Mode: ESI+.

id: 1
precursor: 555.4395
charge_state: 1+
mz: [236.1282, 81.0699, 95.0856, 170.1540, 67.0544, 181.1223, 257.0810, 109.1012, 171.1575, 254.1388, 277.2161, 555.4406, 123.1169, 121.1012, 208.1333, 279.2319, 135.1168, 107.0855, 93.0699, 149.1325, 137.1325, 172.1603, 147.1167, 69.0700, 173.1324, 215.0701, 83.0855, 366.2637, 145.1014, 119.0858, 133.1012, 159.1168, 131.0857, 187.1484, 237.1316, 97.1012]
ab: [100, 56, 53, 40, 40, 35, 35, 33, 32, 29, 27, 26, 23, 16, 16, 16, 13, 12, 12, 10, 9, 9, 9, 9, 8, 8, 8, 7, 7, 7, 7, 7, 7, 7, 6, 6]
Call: Fragments with one fitting formula: 170.1540 C10H20NO+, 135.1168 C10H15+, 123.1169 C9H15+, 109.1012 C8H13+, 107.0855 C8H11+, 95.0856 C7H11+, 81.0699 C6H9+, 67.0544 C5H7+. RT 9.1 min.

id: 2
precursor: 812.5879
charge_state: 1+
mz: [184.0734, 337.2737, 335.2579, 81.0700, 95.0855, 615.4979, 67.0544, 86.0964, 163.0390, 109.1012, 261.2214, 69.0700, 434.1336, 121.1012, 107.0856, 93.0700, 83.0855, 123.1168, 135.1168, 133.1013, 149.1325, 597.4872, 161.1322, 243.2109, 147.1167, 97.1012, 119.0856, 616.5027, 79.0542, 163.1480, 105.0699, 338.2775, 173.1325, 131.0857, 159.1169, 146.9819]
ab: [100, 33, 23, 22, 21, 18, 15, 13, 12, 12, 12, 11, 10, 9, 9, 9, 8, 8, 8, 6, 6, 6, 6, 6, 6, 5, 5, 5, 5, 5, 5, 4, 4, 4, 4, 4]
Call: Fragments with one fitting formula: 109.1012 C8H13+, 107.0856 C8H11+, 95.0855 C7H11+, 93.0700 C7H9+, 86.0964 C5H12N+, 81.0700 C6H9+, 69.0700 C5H9+, 67.0544 C5H7+. RT 9.1 min.

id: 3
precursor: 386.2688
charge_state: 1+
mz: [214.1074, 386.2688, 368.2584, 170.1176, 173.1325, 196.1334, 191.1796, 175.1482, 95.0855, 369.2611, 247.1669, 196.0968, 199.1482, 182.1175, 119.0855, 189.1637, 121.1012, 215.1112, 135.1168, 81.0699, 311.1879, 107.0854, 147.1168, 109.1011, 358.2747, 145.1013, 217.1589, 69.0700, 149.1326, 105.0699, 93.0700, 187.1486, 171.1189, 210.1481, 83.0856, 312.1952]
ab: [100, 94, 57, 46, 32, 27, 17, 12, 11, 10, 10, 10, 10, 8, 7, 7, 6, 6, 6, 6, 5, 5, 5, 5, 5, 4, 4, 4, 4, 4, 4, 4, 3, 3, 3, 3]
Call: Fragment formulas: 368.2584 C24H34NO2+, 196.1334 C11H18NO2+, 191.1796 C14H23+, 175.1482 C13H19+, 173.1325 C13H17+, 170.1176 C9H16NO2+. Likely formula C24H35NO3 ([M+H]+, ion C24H36NO3+). (p = 0.91). RT 9.1 min.

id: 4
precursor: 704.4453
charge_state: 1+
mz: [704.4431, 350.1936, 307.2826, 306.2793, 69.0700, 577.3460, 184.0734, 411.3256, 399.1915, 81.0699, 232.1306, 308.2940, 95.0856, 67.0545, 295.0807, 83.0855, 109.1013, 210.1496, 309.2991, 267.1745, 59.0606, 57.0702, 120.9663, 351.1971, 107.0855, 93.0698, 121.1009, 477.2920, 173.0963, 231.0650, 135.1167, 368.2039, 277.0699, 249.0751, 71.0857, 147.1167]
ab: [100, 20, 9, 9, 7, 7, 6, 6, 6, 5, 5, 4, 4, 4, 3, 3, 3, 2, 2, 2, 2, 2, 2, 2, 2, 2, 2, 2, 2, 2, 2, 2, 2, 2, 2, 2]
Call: Fragments with one fitting formula: 109.1013 C8H13+, 95.0856 C7H11+, 83.0855 C6H11+, 81.0699 C6H9+, 69.0700 C5H9+, 67.0545 C5H7+, 59.0606 C2H7N2+, 57.0702 C4H9+. RT 9.1 min.

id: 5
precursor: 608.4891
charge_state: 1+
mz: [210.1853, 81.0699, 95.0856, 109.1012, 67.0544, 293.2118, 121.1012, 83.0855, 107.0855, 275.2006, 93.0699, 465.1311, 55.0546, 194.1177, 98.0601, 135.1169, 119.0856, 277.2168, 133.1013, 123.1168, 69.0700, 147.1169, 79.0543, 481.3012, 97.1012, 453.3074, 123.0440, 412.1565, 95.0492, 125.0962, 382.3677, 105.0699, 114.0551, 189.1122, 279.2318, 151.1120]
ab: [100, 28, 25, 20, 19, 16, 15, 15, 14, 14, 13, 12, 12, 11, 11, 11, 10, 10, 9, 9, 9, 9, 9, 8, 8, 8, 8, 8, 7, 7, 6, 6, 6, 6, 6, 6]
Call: Tentative composition C36H66NO6+. This ion alone may not settle the call. (p = 0.54). RT 9.1 min.

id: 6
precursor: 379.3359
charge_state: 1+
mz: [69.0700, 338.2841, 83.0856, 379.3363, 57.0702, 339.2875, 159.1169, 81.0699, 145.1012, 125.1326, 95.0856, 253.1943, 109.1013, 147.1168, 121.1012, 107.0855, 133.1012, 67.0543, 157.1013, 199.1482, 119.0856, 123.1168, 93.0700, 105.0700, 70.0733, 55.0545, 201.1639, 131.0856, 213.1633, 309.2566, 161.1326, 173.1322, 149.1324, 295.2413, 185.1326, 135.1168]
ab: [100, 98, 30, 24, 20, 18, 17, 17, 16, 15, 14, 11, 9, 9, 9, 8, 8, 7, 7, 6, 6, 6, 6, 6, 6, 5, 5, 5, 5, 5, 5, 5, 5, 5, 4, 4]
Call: Assigned ions: 159.1169 C12H15+, 83.0856 C6H11+, 69.0700 C5H9+, 57.0702 C4H9+. Tentative composition C28H43+. (p = 0.81). RT 9.1 min.

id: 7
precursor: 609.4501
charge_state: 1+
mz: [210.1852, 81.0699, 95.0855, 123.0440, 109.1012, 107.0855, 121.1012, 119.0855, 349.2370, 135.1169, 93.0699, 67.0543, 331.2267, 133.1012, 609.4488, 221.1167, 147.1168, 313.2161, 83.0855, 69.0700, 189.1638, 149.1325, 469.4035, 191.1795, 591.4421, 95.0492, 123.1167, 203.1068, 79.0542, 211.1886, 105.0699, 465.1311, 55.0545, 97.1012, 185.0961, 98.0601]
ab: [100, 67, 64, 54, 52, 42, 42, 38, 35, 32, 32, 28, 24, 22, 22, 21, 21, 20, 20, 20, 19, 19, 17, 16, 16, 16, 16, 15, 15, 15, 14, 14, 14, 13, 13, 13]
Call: Fragments with one fitting formula: 135.1169 C10H15+, 123.0440 C7H7O2+, 119.0855 C9H11+, 109.1012 C8H13+, 107.0855 C8H11+, 95.0855 C7H11+, 93.0699 C7H9+, 81.0699 C6H9+. RT 9.2 min.

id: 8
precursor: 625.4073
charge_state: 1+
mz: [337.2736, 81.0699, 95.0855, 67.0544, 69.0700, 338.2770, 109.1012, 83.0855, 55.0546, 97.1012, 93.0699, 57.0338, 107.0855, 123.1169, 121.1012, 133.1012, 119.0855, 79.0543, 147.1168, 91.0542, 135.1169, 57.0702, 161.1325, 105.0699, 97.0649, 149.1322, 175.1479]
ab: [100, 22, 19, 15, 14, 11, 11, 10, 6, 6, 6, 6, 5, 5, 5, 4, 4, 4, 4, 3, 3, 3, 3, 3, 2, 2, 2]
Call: Tentative composition C36H58NaO7+. This ion alone may not settle the call. (p = 0.63). RT 9.2 min.

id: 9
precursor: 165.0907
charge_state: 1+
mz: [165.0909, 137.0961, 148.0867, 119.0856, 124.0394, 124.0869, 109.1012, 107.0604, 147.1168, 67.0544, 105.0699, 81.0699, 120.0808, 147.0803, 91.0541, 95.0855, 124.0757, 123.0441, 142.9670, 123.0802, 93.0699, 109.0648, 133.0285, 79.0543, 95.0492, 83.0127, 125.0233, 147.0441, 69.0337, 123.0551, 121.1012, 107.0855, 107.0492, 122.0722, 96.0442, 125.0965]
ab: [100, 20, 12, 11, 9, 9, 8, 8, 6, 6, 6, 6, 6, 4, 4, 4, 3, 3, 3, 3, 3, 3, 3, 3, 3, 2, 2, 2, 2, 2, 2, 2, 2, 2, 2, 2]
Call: Losses from the precursor: H2O to 147.0803, CO to 137.0961, CH2O2 to 119.0856, C2H4O2 to 105.0699. Fragments with one fitting formula: 148.0867 C8H10N3+, 137.0961 C9H13O+, 124.0869 C6H10N3+, 119.0856 C9H11+, 109.1012 C8H13+, 107.0604 C6H7N2+, 105.0699 C8H9+, 67.0544 C5H7+. RT 9.2 min.

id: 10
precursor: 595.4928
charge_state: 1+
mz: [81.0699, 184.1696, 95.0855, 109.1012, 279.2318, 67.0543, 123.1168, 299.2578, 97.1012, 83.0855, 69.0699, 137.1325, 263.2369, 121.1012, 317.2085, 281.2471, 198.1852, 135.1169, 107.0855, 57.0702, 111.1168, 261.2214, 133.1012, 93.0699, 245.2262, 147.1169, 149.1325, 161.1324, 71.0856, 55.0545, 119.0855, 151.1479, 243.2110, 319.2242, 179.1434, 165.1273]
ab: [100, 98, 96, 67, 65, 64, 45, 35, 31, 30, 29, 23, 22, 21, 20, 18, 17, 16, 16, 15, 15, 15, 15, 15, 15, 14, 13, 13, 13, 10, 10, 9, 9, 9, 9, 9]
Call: Main product ions: 95.0855 C7H11+, 81.0699 C6H9+. Likely formula C36H66O6 ([M+H]+, ion C36H67O6+). (p = 0.80). RT 9.2 min.

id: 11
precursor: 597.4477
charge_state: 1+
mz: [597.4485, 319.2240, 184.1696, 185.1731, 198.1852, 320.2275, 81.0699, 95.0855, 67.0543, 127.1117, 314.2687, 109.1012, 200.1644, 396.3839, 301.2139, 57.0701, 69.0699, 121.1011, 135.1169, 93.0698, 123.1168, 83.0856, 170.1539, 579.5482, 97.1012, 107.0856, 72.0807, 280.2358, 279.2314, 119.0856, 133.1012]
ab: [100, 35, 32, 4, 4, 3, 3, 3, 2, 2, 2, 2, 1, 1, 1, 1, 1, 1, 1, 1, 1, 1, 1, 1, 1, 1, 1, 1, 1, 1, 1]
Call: Main product ions: 319.2240 C18H32NaO3+, 127.1117 C8H15O+, 109.1012 C8H13+, 95.0855 C7H11+, 81.0699 C6H9+, 67.0543 C5H7+. Tentative composition C36H62NaO5+. RT 9.2 min.

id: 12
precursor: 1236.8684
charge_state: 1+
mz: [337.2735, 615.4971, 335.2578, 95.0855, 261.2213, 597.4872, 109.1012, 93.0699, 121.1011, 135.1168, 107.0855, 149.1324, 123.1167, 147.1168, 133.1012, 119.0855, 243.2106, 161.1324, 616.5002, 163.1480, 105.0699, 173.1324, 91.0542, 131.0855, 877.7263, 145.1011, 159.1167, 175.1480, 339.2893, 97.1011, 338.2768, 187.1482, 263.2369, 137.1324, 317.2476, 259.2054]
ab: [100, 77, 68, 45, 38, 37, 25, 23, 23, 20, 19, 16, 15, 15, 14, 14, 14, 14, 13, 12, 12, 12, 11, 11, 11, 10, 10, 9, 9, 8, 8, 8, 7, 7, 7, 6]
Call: Fragments with one fitting formula: 149.1324 C11H17+, 147.1168 C11H15+, 135.1168 C10H15+, 123.1167 C9H15+, 109.1012 C8H13+, 107.0855 C8H11+, 95.0855 C7H11+, 93.0699 C7H9+. RT 9.2 min.

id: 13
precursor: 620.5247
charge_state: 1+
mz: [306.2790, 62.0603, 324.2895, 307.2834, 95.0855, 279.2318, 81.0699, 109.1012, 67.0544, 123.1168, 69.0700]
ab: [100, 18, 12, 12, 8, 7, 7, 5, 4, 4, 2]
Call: Main product ions: 306.2790 C20H36NO+, 62.0603 C2H8NO+. Tentative composition C38H70NO5+. (p = 0.87). RT 9.3 min.

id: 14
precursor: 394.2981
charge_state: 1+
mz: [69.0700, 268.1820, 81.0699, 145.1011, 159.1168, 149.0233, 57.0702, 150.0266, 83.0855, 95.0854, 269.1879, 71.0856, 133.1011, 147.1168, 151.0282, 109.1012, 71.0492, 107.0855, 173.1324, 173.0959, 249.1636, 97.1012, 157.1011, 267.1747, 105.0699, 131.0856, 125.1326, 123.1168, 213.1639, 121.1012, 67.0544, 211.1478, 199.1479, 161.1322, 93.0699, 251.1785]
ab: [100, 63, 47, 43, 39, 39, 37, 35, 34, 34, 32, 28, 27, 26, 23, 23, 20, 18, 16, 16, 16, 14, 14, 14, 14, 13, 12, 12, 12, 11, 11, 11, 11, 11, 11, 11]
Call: Fragments with one fitting formula: 159.1168 C12H15+, 145.1011 C11H13+, 95.0854 C7H11+, 83.0855 C6H11+, 81.0699 C6H9+, 71.0856 C5H11+, 69.0700 C5H9+, 57.0702 C4H9+. RT 9.3 min.

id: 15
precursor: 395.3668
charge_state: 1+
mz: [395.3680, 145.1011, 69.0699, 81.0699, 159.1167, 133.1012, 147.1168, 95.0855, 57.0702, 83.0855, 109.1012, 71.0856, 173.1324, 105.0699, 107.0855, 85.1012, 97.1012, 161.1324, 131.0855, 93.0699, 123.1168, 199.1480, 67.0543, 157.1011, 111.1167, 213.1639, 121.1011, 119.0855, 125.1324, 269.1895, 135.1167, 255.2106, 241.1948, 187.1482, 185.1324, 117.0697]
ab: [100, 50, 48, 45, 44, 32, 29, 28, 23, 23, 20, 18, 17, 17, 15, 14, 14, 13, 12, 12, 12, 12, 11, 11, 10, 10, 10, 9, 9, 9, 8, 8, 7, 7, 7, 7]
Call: Fragment formulas: 145.1011 C11H13+, 69.0699 C5H9+. Likely formula C29H50O2 ([M+H-2H2O]+, ion C29H47+). (p = 0.86). RT 9.3 min.

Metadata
Source: Alternaria
Acquired on: Q Exactive
Time: 3 weeks
Method: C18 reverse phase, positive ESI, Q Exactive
Material: fungal culture extract
Extract: ethyl acetate
Title: Chemical and Genetic Fungal Diversity
